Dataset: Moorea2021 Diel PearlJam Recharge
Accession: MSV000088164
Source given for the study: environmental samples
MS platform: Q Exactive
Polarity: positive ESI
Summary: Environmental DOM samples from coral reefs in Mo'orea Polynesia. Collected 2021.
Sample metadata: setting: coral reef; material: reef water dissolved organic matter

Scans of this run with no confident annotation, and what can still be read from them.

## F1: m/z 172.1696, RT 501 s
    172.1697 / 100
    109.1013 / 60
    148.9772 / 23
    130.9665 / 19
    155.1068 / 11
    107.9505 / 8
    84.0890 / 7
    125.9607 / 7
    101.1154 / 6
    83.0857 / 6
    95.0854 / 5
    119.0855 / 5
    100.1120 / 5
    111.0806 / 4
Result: Composition C10H22NO+; not identified further.

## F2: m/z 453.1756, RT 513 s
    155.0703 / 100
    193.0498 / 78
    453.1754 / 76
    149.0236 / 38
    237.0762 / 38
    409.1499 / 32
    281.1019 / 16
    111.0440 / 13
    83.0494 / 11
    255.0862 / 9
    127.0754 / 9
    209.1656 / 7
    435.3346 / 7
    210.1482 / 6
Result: [M+H]+ of C22H28O10; a weak lead is O=C1CCCCC(=O)OCCOCCOC(=O)c2cccc(c2)C(=O)OCCOCCO1 or something close to it. Likely class: Carboxylic acids and derivatives.
Peak assignments: 453.1754: precursor; 409.1499: C20H25O9+ (loss of C2H4O); 281.1019: C14H17O6+; 255.0862: C12H15O6+; 237.0762: C12H13O5+; 193.0498: C10H9O4+; 155.0703: C8H11O3+; 149.0236: C8H5O3+; 127.0754: C7H11O2+; 111.0440: C6H7O2+; 83.0494: C5H7O+
Candidates for C22H28O10 [M+H]+, with the chance of each: O=C1CCCCC(=O)OCCOCCOC(=O)c2ccccc2C(=O)OCCOCCO1: 0.30; O=C1CCCCC(=O)OCCOCCOC(=O)c2cccc(c2)C(=O)OCCOCCO1: 0.23; O=C1CCCCC(=O)OCCOCCOC(=O)c2ccc(cc2)C(=O)OCCOCCO1 (in silico): 0.03; something else: 0.44

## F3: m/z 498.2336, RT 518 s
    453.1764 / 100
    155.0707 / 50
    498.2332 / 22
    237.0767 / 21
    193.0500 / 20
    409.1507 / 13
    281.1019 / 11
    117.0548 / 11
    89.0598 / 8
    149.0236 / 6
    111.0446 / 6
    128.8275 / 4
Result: Tentative composition C24H36NO10+. The call may need more than this one scan.
Peak assignments: 498.2332: precursor; 453.1764: C22H29O10+ (loss of C2H7N); 409.1507: C20H25O9+ (loss of C4H11NO); 281.1019: C14H17O6+; 237.0767: C12H13O5+; 193.0500: C10H9O4+; 155.0707: C8H11O3+; 149.0236: C8H5O3+; 117.0548: C5H9O3+; 111.0446: C6H7O2+; 89.0598: C4H9O2+

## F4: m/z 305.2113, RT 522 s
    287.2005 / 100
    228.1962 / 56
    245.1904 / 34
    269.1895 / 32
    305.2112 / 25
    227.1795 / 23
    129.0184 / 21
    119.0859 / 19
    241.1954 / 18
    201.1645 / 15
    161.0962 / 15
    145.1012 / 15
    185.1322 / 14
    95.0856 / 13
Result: C19H29O3+; most likely C19H28O3 as [M+H]+. No structure assigned.
Peak assignments: 305.2112: precursor; 287.2005: C19H27O2+ (loss of H2O); 269.1895: C19H25O+ (loss of 2 H2O); 245.1904: C17H25O+ (loss of C2H4O2); 241.1954: C18H25+ (loss of CH2O2 + H2O); 227.1795: C17H23+ (loss of C2H6O3); 201.1645: C15H21+; 185.1322: C14H17+; 161.0962: C11H13O+; 145.1012: C11H13+; 119.0859: C9H11+; 95.0856: C7H11+

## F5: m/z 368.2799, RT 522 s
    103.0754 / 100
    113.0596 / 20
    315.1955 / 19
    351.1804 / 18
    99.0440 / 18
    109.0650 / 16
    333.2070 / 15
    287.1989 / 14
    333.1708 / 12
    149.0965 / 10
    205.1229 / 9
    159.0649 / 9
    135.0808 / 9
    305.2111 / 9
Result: Tentative composition C21H38NO4+.
Peak assignments: 305.2111: C19H29O3+ (loss of C2H9NO); 159.0649: C7H11O4+; 149.0965: C10H13O+; 135.0808: C9H11O+; 113.0596: C6H9O2+; 109.0650: C7H9O+; 103.0754: C5H11O2+; 99.0440: C5H7O2+

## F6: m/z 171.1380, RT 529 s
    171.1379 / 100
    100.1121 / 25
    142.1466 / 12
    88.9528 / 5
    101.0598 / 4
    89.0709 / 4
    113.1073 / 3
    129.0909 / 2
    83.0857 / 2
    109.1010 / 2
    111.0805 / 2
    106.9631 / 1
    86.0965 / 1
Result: C10H19O2+; most likely C10H18O2 as [M+H]+. No structure assigned.

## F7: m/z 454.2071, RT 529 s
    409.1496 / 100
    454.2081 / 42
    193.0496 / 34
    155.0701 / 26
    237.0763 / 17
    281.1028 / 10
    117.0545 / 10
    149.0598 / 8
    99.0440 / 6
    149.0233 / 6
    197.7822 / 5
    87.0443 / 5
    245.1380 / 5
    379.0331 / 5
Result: Mass differences fit C2H7N to 409.1496. Tentative formulas, best first: C22H32NO9+, score 0.63. Assuming C22H32NO9+: main product ions: 409.1496 C20H25O9+, 281.1028 C14H17O6+, 245.1380 C12H21O5+, 237.0763 C12H13O5+, 193.0496 C10H9O4+, 155.0701 C8H11O3+, 149.0598 C9H9O2+, 149.0233 C8H5O3+, 117.0545 C5H9O3+, 99.0440 C5H7O2+, 87.0443 C4H7O2+. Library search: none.

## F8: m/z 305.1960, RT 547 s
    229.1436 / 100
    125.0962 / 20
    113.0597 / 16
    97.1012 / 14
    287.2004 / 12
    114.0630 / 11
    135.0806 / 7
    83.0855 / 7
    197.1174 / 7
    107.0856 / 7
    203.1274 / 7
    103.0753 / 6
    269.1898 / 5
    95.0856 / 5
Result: [M+H]+ of C15H28O6; a weak lead is bis(2-methoxyethyl) nonanedioate, COCCOC(=O)CCCCCCCC(=O)OCCOC or something close to it.
Peak assignments: 229.1436: C12H21O4+ (loss of C3H8O2); 203.1274: C10H19O4+; 135.0806: C9H11O+; 125.0962: C8H13O+; 113.0597: C6H9O2+; 107.0856: C8H11+; 103.0753: C5H11O2+; 97.1012: C7H13+; 95.0856: C7H11+; 83.0855: C6H11+
Candidates for C15H28O6 [M+H]+, with the chance of each: bis(2-methoxyethyl) nonanedioate, COCCOC(=O)CCCCCCCC(=O)OCCOC: 0.27; COCCOCCOC(=O)CCCCCCCCC(=O)O (in silico): 0.04; something else: 0.69
